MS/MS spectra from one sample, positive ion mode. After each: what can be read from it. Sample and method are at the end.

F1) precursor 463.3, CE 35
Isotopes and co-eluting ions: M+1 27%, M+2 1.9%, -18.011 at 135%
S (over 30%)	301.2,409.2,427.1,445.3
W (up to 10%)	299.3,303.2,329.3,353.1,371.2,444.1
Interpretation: Best ion formula, uncertain: C27H43O6+. The call may need more than this one scan. It comes off at 1348 s.

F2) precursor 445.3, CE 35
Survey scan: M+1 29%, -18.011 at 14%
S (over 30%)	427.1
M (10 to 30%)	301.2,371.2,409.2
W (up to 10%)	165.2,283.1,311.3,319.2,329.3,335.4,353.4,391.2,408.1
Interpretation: Best ion formula, uncertain: C27H41O5+. The call may need more than this one scan. It comes off at 1350 s.

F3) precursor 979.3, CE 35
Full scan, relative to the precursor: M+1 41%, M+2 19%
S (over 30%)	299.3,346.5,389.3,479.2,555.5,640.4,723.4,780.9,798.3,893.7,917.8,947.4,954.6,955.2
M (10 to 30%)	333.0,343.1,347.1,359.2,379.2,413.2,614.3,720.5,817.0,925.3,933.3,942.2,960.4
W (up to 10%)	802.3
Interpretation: Best ion formula, uncertain: C44H51O25+. A better scan would help confirm this. It comes off at 1357 s.

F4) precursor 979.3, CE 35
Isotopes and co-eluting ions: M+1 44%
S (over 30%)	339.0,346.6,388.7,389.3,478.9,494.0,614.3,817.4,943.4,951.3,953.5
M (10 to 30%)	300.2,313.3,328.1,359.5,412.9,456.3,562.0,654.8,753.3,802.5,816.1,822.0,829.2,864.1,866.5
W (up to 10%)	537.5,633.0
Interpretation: Best ion formula, uncertain: C44H51O25+. A better scan would help confirm this. It comes off at 1359 s.

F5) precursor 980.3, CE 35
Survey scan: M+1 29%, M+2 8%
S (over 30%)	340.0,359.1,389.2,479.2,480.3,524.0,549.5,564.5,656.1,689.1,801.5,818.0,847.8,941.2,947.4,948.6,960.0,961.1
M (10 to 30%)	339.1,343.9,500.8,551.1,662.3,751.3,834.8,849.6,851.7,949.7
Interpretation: Best ion formula, uncertain: C44H51O25+. What was isolated is the M+1 isotope of that ion. It comes off at 1359 s.

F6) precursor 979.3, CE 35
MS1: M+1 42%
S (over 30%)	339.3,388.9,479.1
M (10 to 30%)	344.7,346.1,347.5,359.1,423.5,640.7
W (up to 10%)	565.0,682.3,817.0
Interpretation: Best ion formula, uncertain: C44H51O25+. A better scan would help confirm this. (p = 0.76). It comes off at 1361 s.

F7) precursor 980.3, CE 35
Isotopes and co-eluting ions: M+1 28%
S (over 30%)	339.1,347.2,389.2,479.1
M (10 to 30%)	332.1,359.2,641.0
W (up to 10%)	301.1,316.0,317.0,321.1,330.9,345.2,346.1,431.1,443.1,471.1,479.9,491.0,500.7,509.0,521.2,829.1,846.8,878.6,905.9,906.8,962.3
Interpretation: Best ion formula, uncertain: C44H51O25+. What was isolated is the M+1 isotope of that ion. (p = 0.74). It comes off at 1361 s.

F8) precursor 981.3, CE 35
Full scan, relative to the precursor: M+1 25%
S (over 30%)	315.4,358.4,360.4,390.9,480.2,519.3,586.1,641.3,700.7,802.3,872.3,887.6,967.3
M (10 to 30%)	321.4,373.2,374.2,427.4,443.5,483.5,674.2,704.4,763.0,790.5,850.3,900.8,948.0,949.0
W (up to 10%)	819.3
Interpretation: Best ion formula, uncertain: C44H51O25+. What was isolated is the M+2 isotope of that ion. It comes off at 1361 s.

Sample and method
Source given for the study: Spinacia oleracea
Mass spectrometer: LTQ-FT (Thermo Fisher Scientific)
Sample metadata: tissue: leaf; cultivar: Kurohaminstarland; organism: Spinacia oleracea
